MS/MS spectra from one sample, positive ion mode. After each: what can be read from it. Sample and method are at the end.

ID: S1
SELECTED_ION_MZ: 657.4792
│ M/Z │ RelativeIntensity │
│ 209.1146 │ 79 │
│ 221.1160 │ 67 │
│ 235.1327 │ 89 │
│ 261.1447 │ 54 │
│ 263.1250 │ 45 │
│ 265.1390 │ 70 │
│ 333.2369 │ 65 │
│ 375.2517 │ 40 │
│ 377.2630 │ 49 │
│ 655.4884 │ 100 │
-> Ion formula probably C33H69O12+. This spectrum alone may not be enough to confirm it. Much of the strong signal is not assigned to this ion. Eluted at 537 s.

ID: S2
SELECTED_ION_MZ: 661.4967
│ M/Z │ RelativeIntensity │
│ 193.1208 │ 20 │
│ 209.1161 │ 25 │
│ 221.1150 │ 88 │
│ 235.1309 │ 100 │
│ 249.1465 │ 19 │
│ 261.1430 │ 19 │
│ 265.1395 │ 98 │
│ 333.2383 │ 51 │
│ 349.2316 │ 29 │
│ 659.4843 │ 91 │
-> Candidate ion formulas, none certain: C35H69N2O9+, score 0.12. Eluted at 538 s.

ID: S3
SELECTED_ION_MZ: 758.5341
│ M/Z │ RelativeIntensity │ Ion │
│ 184.0737 │ 100 │ C5H15NO4P+ │
│ 185.0743 │ 5 │  │
│ 476.2751 │ 40 │ C23H43NO7P+ │
│ 477.2753 │ 9 │  │
│ 623.4594 │ 4 │  │
│ 758.5323 │ 23 │ C41H77NO9P+ (precursor) │
-> Ion formula probably C41H77NO9P+. Confidence 0.65. Eluted at 544 s.

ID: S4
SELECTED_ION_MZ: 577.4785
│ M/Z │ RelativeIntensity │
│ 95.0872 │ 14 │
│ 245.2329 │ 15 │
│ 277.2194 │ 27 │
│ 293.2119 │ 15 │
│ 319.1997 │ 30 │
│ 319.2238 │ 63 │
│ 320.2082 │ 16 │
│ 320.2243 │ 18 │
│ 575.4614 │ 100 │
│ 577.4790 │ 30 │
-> Ion formula probably C36H65O5+. This ion alone may not settle the call. Eluted at 555 s.

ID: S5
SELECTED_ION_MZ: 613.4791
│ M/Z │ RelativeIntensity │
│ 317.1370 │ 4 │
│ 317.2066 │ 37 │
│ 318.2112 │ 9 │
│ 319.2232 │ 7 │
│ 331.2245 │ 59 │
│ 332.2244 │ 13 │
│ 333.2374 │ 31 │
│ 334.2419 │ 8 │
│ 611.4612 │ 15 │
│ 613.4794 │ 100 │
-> Ion formula probably C39H65O5+. This scan alone may not settle the call. Eluted at 558 s.

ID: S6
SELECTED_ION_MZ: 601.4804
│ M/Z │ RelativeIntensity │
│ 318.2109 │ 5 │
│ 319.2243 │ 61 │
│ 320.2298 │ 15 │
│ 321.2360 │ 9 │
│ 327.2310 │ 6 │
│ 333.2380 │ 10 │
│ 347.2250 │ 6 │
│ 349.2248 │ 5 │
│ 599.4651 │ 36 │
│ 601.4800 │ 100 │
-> Ion formula probably C38H65O5+. Eluted at 559 s.

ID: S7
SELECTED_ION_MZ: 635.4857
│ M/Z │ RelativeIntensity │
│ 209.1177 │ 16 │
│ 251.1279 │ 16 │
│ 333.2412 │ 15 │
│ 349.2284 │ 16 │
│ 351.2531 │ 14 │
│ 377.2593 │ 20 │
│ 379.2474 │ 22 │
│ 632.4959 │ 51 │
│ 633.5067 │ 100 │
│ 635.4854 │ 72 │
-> Ion formula probably C36H68NaO7+. This scan alone may not settle the call. Much of the strong signal is not assigned to this ion. Eluted at 560 s.

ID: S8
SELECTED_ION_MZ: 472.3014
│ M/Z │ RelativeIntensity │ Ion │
│ 190.1577 │ 8 │  │
│ 208.1698 │ 23 │ C13H22NO+ │
│ 209.1811 │ 4 │  │
│ 260.1185 │ 3 │  │
│ 397.2346 │ 7 │ C23H34NaO4+ loss of C3H9NO │
│ 397.2601 │ 9 │  │
│ 454.2880 │ 11 │  │
│ 470.2615 │ 5 │  │
│ 470.4683 │ 3 │  │
│ 472.3005 │ 100 │ C26H43NNaO5+ (precursor) │
-> Likely glycodeoxycholic acid, CC(CCC(=O)NCC(=O)O)C1CCC2C3CCC4CC(O)CCC4(C)C3CC(O)C12C or a close isomer (C26H43NO5, [M+Na]+). Likely class: Steroids and steroid derivatives. This scan alone may not settle the call. Confidence 0.74. Eluted at 563 s.
Chance of each structure for C26H43NO5 [M+Na]+: glycodeoxycholic acid, CC(CCC(=O)NCC(=O)O)C1CCC2C3CCC4CC(O)CCC4(C)C3CC(O)C12C 0.08; Glycohyodeoxycholic acid, CC(CCC(=O)NCC(=O)O)C1CCC2C3CC(O)C4CC(O)CCC4(C)C3CCC12C 0.05; CC(CCC(=O)NCC(=O)O)C1CCC2C3C(O)CC4CCCCC4(C)C3CC(O)C12C (in silico) 0.04; other 0.83

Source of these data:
Source given for the study: animalia
MS platform: maXis
Preparation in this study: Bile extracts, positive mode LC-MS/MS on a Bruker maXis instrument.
Method: positive mode LC-MS/MS, maXis
Material: bile
Project: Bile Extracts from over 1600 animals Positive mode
Keywords: Bile Acids, Animals, Bile Salts
